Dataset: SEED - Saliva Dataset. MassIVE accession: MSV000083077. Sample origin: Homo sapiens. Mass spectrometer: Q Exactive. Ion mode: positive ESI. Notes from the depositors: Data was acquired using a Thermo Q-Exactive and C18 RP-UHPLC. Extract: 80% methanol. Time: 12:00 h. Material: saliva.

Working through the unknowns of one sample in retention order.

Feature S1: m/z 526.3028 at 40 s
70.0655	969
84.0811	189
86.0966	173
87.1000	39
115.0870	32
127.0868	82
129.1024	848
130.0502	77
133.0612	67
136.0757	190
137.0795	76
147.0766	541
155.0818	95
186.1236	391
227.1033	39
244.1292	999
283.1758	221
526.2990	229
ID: Low-mass fragments fit 155.0818 C7H11N2O2+, 147.0766 C5H11N2O3+, 136.0757 C8H10NO+, 130.0502 C5H8NO3+, 129.1024 C6H13N2O+, 127.0868 C6H11N2O+, 86.0966 C5H12N+, 84.0811 C5H10N+, 70.0655 C4H8N+. Commonly read as 136.0757 (tyrosine immonium), 86.0966 (leucine or isoleucine immonium), 84.0811 (lysine or pipecolate immonium), though other structures fit. Candidate ion formulas, none certain: C28H40N5O5+ 0.18.

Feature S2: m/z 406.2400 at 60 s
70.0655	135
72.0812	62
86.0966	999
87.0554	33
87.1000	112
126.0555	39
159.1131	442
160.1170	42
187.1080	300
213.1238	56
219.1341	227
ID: Ion formula probably C17H33N4O7+. What was isolated is the M+1 isotope of that ion. Estimated probability 0.52.

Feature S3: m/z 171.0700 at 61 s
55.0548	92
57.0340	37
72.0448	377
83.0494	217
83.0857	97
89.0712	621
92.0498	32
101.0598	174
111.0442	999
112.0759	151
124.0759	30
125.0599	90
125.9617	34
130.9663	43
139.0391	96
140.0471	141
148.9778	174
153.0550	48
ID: Low-mass fragments fit 112.0759 C6H10NO+, 83.0857 C6H11+, 55.0548 C4H7+.
